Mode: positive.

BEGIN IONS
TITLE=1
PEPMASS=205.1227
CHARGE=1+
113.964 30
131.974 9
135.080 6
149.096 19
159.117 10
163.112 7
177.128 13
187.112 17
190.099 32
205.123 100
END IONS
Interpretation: Low-mass fragments fit 159.117 C12H15+. No confident formula. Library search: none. Observed at 446 s.

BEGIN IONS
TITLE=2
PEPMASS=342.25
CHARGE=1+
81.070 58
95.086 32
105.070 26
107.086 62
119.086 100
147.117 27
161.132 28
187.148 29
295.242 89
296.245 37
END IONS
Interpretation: Tentative composition C23H33O2+. What was isolated is the M+1 isotope of that ion. Observed at 439 s.

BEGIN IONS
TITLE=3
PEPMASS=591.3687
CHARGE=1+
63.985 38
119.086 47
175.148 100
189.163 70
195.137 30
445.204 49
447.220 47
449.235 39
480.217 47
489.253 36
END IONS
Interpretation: Low-mass fragments fit 119.086 C9H11+. No confident formula. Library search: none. Observed at 439 s.

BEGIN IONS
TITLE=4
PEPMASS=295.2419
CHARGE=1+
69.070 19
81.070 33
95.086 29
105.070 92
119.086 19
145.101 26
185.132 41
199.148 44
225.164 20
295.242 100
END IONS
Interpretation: Low-mass fragments fit 145.101 C11H13+, 119.086 C9H11+, 105.070 C8H9+, 95.086 C7H11+, 81.070 C6H9+, 69.070 C5H9+. No confident formula. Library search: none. Observed at 439 s.

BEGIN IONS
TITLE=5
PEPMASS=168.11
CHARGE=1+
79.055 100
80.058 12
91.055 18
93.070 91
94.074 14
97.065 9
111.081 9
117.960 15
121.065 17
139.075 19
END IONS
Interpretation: Composition C10H15O2+; not identified further. What was isolated is the M+1 isotope of that ion. Observed at 430 s.

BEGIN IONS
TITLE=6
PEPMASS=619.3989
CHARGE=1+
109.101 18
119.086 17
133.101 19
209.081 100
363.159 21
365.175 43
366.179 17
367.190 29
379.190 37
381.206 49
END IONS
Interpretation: Low-mass fragments fit 119.086 C9H11+, 109.101 C8H13+. No confident formula. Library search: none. Observed at 433 s.

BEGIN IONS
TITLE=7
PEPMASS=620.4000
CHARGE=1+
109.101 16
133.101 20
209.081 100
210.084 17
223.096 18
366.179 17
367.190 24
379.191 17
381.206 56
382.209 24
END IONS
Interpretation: Low-mass fragments fit 109.101 C8H13+. No confident formula. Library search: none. Observed at 436 s.

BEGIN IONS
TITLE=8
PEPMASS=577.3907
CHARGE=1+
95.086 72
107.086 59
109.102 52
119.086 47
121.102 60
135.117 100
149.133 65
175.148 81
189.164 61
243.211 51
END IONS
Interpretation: Low-mass fragments fit 149.133 C11H17+, 119.086 C9H11+, 109.102 C8H13+, 107.086 C8H11+, 95.086 C7H11+. No confident formula. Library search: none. Observed at 420 s.

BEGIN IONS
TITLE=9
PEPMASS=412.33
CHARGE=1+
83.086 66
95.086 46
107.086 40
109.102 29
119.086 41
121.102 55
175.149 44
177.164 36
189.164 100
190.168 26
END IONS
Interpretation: Tentative composition C28H43O2+. What was isolated is the M+1 isotope of that ion. Observed at 422 s.

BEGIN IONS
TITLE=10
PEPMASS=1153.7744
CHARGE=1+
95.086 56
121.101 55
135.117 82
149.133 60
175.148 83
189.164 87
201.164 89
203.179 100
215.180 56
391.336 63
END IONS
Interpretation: Low-mass fragments fit 149.133 C11H17+, 95.086 C7H11+. No confident formula. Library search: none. Observed at 422 s.

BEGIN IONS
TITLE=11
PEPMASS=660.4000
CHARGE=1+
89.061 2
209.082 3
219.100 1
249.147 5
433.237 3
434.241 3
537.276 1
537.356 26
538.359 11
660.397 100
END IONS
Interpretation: Low-mass fragments fit 89.061 C4H9O2+. No confident formula. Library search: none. Observed at 442 s.

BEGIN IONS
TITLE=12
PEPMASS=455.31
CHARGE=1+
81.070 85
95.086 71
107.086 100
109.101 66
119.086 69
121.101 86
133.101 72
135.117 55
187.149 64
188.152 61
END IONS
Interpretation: Low-mass fragments fit 119.086 C9H11+, 109.101 C8H13+, 107.086 C8H11+, 95.086 C7H11+, 81.070 C6H9+. No confident formula. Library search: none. Observed at 443 s.

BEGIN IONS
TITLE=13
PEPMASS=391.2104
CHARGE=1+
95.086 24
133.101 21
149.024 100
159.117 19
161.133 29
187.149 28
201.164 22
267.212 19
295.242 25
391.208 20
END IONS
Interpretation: Low-mass fragments fit 161.133 C12H17+, 159.117 C12H15+, 95.086 C7H11+. No confident formula. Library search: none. Observed at 425 s.

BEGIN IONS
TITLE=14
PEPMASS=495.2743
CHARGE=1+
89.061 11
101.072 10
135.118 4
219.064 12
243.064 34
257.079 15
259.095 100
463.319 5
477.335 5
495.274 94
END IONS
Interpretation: Low-mass fragments fit 101.072 C4H9N2O+, 89.061 C4H9O2+. No confident formula. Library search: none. Observed at 441 s.

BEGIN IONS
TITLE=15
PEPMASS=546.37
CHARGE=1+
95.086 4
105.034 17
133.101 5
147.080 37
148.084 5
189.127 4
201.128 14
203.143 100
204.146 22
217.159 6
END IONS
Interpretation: No confident formula. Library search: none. Observed at 436 s.

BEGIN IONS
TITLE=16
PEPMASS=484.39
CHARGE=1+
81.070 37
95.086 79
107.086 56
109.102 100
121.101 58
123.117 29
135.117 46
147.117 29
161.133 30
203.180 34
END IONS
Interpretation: Low-mass fragments fit 161.133 C12H17+, 147.117 C11H15+, 123.117 C9H15+, 109.102 C8H13+, 107.086 C8H11+, 95.086 C7H11+, 81.070 C6H9+. No confident formula. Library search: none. Observed at 446 s.

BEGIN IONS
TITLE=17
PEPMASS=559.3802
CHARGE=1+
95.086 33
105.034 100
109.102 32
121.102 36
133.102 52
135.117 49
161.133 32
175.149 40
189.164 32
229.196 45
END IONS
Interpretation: Low-mass fragments fit 161.133 C12H17+, 109.102 C8H13+, 95.086 C7H11+. No confident formula. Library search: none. Observed at 421 s.

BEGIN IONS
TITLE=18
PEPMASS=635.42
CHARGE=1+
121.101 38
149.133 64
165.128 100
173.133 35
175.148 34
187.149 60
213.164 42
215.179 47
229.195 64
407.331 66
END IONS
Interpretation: Low-mass fragments fit 173.133 C13H17+, 149.133 C11H17+. No confident formula. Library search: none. Observed at 416 s.

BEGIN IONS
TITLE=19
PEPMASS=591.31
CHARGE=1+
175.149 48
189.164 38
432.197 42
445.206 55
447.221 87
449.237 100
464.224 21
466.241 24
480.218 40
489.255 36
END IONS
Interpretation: No confident formula. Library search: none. Observed at 442 s.

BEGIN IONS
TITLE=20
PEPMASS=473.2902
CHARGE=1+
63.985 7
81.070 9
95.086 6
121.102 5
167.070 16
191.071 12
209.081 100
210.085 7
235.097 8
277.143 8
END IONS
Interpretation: Low-mass fragments fit 95.086 C7H11+, 81.070 C6H9+. No confident formula. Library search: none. Observed at 432 s.

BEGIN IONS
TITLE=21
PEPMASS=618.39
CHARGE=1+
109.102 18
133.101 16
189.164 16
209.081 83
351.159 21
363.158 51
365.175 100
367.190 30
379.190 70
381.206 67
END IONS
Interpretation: Low-mass fragments fit 109.102 C8H13+. No confident formula. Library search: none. Observed at 434 s.

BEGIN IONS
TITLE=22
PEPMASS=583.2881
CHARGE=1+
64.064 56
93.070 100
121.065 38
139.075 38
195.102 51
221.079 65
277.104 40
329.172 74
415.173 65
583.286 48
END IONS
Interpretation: Low-mass fragments fit 93.070 C7H9+. No confident formula. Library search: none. Observed at 411 s.

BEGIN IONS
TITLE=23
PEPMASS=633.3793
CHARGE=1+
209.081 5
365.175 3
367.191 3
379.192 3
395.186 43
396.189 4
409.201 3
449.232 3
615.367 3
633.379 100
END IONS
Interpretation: No confident formula. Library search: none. Observed at 435 s.

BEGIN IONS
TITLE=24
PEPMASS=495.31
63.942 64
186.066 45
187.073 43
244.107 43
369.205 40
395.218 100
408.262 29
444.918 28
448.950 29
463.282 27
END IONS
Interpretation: No confident formula. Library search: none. Observed at 413 s.

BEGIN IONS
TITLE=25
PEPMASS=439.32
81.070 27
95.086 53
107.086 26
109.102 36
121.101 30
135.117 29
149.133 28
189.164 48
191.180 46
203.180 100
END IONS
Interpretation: Low-mass fragments fit 149.133 C11H17+, 109.102 C8H13+, 107.086 C8H11+, 95.086 C7H11+, 81.070 C6H9+. No confident formula. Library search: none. Observed at 426 s.

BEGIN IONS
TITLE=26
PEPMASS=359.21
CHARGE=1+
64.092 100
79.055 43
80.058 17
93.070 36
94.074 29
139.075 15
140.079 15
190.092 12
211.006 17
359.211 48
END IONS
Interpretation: Low-mass fragments fit 93.070 C7H9+, 79.055 C6H7+. No confident formula. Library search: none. Observed at 429 s.

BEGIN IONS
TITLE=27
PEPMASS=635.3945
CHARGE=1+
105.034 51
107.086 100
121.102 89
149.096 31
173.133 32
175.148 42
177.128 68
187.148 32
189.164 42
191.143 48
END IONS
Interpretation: Low-mass fragments fit 173.133 C13H17+, 149.096 C10H13O+, 107.086 C8H11+. No confident formula. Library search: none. Observed at 428 s.

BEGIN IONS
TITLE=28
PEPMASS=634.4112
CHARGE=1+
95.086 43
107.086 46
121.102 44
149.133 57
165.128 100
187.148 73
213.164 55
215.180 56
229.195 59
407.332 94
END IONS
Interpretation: Low-mass fragments fit 149.133 C11H17+, 107.086 C8H11+, 95.086 C7H11+. No confident formula. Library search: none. Observed at 419 s.

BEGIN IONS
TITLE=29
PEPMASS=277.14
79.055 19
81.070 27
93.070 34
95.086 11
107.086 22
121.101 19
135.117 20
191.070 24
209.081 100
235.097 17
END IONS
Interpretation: Low-mass fragments fit 107.086 C8H11+, 95.086 C7H11+, 93.070 C7H9+, 81.070 C6H9+, 79.055 C6H7+. No confident formula. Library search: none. Observed at 434 s.

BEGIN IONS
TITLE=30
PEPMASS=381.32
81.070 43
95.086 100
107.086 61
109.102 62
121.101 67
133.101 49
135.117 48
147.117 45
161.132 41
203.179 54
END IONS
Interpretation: Low-mass fragments fit 161.132 C12H17+, 147.117 C11H15+, 109.102 C8H13+, 107.086 C8H11+, 95.086 C7H11+, 81.070 C6H9+. No confident formula. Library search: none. Observed at 430 s.

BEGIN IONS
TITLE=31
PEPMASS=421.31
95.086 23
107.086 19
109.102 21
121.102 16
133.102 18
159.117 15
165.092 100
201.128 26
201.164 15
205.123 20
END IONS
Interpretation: Low-mass fragments fit 159.117 C12H15+, 109.102 C8H13+, 107.086 C8H11+, 95.086 C7H11+. No confident formula. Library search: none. Observed at 444 s.

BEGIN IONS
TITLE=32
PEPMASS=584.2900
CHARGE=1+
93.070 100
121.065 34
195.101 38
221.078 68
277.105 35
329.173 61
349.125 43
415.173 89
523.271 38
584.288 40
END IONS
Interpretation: Low-mass fragments fit 121.065 C8H9O+, 93.070 C7H9+. No confident formula. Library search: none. Observed at 411 s.

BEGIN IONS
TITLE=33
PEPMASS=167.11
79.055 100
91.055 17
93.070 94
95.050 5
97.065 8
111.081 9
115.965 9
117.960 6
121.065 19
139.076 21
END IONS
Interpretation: No confident formula. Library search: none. Observed at 428 s.

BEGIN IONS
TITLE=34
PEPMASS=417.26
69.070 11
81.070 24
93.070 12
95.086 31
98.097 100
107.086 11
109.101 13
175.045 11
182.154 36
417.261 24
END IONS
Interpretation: Low-mass fragments fit 109.101 C8H13+, 107.086 C8H11+, 98.097 C6H12N+, 95.086 C7H11+, 93.070 C7H9+, 81.070 C6H9+, 69.070 C5H9+. No confident formula. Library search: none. Observed at 424 s.

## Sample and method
Source: Euphorbiaceae
Instrument: Q-Exactive Plus
Preparation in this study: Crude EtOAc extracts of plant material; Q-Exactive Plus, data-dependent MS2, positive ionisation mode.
Method: Q-Exactive Plus, ddMS2, positive mode
Material: plant crude extract
Setting: New Caledonia
Extract: ethyl acetate
Project: New Caledonian Euphorbiaceae part1
Accession: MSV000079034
